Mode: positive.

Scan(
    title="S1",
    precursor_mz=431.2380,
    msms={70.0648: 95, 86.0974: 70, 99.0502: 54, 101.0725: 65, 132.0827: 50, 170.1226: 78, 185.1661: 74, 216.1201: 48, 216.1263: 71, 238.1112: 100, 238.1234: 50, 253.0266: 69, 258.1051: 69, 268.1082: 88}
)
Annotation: Fragments with one fitting formula: 86.0974 C5H12N+, 70.0648 C4H8N+. RT = 5.4 min

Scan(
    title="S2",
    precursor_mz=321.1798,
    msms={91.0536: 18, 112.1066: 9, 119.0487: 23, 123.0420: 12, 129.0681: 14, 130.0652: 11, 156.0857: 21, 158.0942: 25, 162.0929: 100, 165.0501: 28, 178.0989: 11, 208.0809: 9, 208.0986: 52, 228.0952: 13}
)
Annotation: Fragment formulas: 208.0986 C11H14NO3+, 119.0487 C8H7O+, 91.0536 C7H7+. C17H25N2O4+; most likely C17H24N2O4 as [M+H]+. No structure assigned. RT = 5.5 min

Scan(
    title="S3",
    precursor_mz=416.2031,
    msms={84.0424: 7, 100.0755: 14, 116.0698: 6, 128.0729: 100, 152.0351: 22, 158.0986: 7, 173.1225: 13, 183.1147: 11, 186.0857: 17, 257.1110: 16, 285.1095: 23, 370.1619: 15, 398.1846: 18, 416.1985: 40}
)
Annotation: Mass differences fit C2H6O to 370.1619. Fragments with one fitting formula: 116.0698 C5H10NO2+. RT = 5.6 min

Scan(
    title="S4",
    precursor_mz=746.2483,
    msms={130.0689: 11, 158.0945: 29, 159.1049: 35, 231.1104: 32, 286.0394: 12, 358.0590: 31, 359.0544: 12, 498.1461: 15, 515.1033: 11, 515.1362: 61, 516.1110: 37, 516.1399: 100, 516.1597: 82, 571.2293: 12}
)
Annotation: Assigned ions: 516.1597 C18H30NO16+, 516.1399 C14H30NO19+, 515.1033 C21H23O15+, 498.1461 C18H28NO15+, 359.0544 C21H11O6+, 286.0394 C7H12NO11+. Best ion formula, uncertain: C32H44NO19+. (p = 0.57). RT = 5.5 min

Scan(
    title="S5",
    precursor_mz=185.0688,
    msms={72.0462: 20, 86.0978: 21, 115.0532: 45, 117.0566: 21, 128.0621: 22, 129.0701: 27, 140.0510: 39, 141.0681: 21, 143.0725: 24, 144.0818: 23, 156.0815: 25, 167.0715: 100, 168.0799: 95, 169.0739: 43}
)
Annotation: No confident match or formula. RT = 5.6 min

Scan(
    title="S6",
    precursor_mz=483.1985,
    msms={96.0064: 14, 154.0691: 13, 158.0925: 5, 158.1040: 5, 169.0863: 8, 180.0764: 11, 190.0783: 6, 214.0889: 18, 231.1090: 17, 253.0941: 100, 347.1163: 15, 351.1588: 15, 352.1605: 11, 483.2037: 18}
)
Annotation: Tentatively Tetrahydroharman-3-carboxylic acid, CC1NC(C(=O)O)Cc2c1[nH]c1ccccc21 (C13H14N2O2, [2M+Na]+). Likely class: Harmala alkaloids. Another ion of the same compound would help confirm this. (p = 0.66). RT = 5.5 min

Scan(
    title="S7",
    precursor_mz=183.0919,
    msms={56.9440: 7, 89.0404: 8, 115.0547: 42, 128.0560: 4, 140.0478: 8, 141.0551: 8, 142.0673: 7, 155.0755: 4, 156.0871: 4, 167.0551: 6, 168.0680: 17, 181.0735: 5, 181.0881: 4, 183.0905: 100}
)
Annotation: Best ion formula, uncertain: C12H11N2+. This spectrum alone may not be enough to confirm it. RT = 5.4 min

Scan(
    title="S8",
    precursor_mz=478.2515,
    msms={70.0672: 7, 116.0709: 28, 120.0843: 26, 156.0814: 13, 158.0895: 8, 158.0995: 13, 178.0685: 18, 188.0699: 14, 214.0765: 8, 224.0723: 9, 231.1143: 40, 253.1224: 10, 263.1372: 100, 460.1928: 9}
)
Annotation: Fragments with one fitting formula: 156.0814 C11H10N+, 116.0709 C5H10NO2+. RT = 5.4 min

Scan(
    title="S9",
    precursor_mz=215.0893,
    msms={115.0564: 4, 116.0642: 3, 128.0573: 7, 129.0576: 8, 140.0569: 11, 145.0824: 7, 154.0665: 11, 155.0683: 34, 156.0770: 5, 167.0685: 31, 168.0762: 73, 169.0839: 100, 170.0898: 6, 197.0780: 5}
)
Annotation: Ion formula C13H12NO2+; adduct and structure open. What was isolated is the M+1 isotope of that ion. RT = 5.5 min

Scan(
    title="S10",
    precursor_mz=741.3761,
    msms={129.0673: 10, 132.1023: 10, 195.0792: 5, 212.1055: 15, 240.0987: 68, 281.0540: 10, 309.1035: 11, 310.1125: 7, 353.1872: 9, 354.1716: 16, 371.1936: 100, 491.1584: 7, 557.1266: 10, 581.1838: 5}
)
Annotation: The ion at 371.1936 would be the monomer if this is a proton-bound dimer. RT = 5.4 min

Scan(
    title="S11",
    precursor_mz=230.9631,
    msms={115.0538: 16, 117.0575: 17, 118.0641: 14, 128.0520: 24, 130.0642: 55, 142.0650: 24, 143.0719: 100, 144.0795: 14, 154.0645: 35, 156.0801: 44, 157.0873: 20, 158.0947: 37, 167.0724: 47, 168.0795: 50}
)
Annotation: No annotation. RT = 5.5 min

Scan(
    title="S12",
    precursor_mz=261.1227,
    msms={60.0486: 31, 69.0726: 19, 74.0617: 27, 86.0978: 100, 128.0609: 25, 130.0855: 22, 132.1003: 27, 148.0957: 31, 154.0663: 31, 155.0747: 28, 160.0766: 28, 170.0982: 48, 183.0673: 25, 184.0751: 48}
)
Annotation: No confident match or formula. RT = 5.6 min

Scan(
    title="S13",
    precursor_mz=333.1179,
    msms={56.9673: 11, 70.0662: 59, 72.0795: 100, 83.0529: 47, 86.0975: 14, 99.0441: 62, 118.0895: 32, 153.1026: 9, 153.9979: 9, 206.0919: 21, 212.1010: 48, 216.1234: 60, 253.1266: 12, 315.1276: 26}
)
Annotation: Fragments with one fitting formula: 86.0975 C5H12N+, 70.0662 C4H8N+. RT = 5.4 min

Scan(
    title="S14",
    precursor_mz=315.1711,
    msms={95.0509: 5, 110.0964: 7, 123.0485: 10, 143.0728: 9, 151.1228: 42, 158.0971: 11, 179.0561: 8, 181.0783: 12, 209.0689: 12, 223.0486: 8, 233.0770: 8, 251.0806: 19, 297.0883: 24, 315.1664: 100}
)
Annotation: Fragments with one fitting formula: 158.0971 C11H12N+, 151.1228 C9H15N2+, 110.0964 C7H12N+. RT = 5.6 min

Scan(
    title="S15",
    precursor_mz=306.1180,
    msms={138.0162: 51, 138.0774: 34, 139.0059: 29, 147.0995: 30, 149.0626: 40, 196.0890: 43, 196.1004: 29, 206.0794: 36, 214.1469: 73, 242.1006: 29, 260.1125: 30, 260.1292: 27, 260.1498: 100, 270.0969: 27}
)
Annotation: Fragment formulas: 270.0969 C12H16NO6+, 260.1125 C11H18NO6+, 138.0774 C4H12NO4+. Best ion formula, uncertain: C12H20NO8+. Some main peaks are unassigned, so the spectrum may be mixed. RT = 5.3 min

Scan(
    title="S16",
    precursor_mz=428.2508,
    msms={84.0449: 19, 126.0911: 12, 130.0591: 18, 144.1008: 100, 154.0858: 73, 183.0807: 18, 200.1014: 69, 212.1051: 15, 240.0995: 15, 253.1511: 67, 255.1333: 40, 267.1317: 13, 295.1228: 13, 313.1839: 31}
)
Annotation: Fragments with one fitting formula: 84.0449 C4H6NO+. RT = 5.3 min

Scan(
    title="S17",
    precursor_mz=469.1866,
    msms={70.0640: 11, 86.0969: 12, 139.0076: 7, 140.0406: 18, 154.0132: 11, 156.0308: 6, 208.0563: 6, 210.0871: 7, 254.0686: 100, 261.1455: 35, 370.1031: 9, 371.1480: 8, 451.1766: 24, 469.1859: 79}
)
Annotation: Mass differences fit H2O to 451.1766. Fragments with one fitting formula: 154.0132 C6H4NO4+, 86.0969 C5H12N+, 70.0640 C4H8N+. RT = 5.4 min

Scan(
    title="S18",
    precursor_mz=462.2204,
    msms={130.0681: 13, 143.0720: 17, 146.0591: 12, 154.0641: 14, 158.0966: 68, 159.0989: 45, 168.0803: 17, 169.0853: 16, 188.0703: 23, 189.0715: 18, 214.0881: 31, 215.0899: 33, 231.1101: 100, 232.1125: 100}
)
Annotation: Ion formula C26H29N4O4+; adduct and structure open. What was isolated is the M+1 isotope of that ion. (p = 0.95). RT = 5.5 min

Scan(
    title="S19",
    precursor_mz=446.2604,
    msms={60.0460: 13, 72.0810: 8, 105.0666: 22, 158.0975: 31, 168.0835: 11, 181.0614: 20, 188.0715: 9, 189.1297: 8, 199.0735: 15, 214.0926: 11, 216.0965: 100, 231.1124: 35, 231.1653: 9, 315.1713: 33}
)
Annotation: Best ion formula, uncertain: C19H36N5O7+. This spectrum alone may not be enough to confirm it. (p = 0.59). RT = 5.5 min

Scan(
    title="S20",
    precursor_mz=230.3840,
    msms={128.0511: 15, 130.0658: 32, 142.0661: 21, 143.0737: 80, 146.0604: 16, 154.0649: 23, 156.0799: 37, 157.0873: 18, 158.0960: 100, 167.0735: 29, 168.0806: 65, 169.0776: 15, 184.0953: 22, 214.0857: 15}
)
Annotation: Unassigned. RT = 5.5 min

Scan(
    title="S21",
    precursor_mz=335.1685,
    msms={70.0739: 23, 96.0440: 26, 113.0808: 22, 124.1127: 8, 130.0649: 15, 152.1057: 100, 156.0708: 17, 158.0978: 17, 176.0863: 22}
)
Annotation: Fragments with one fitting formula: 130.0649 C9H8N+, 124.1127 C8H14N+. RT = 5.5 min

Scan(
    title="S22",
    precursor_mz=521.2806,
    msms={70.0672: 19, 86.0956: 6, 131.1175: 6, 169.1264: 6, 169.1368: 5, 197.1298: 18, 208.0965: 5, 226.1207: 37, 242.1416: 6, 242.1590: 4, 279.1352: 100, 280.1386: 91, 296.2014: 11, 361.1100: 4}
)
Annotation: Best ion formula, uncertain: C25H38N5O7+. What was isolated is the M+1 isotope of that ion. (p = 0.71). RT = 5.4 min

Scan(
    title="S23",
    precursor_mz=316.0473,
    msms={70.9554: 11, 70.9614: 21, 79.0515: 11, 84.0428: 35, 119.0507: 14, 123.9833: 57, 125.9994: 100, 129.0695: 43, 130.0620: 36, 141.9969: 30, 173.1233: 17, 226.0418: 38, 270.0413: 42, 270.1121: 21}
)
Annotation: Mass differences fit CH2O2 to 270.0413. Fragments with one fitting formula: 129.0695 C10H9+. RT = 5.4 min

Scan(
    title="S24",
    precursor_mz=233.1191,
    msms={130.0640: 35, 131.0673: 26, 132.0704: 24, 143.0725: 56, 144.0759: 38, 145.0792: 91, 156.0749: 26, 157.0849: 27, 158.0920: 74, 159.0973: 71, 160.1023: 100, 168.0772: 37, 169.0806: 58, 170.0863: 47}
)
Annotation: Best ion formula, uncertain: C13H15N2O2+. What was isolated is the M+2 isotope of that ion. RT = 5.4 min

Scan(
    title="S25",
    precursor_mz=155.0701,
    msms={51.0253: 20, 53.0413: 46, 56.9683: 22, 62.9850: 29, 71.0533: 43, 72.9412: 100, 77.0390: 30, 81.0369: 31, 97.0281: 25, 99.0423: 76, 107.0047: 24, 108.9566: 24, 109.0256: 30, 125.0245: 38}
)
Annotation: Assigned ions: 125.0245 C6H5O3+, 97.0281 C5H5O2+, 77.0390 C6H5+. C8H11O3+; most likely C8H10O3 as [M+H]+. No structure assigned. Some main peaks are unassigned, so the spectrum may be mixed. RT = 5.3 min

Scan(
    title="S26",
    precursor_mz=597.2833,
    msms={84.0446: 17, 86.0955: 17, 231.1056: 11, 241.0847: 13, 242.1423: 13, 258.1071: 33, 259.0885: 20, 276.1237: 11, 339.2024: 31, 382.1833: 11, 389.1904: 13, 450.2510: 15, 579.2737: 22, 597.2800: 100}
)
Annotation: Candidate ion formulas, none certain: C25H45N2O14+ (92% of fragment height). Mass differences fit H2O to 579.2737. Fragments with one fitting formula: 86.0955 C5H12N+, 84.0446 C4H6NO+. RT = 5.4 min

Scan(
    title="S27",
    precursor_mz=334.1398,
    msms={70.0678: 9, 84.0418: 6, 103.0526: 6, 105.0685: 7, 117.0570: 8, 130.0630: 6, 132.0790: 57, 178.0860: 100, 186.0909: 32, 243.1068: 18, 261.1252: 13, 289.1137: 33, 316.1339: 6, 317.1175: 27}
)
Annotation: Peaks explained: 261.1252 C14H17N2O3+, 186.0909 C12H12NO+, 178.0860 C10H12NO2+. Best ion formula, uncertain: C16H20N3O5+. (p = 0.56). RT = 5.4 min

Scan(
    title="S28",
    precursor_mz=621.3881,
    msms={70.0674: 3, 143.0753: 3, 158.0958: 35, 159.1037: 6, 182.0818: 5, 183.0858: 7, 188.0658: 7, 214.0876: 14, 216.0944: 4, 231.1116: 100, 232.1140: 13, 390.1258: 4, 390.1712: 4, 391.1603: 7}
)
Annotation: Assigned ions: 231.1116 C13H15N2O2+, 214.0876 C13H12NO2+, 183.0858 C6H15O6+, 182.0818 C9H12NO3+, 158.0958 C11H12N+. Best ion formula, uncertain: C37H53N2O6+. (p = 0.78). RT = 5.5 min

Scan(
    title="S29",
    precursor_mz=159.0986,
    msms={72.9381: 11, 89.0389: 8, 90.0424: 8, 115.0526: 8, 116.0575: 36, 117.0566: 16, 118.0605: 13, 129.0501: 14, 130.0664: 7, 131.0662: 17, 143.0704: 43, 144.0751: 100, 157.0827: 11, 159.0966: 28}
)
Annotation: Best ion formula, uncertain: C11H12N+. What was isolated is the M+1 isotope of that ion. RT = 5.5 min

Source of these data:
Source given for the study: vinegar
MS platform: Agilent 5977B,  TripleTOF5600
Sample: material: commercial vinegar
Dataset: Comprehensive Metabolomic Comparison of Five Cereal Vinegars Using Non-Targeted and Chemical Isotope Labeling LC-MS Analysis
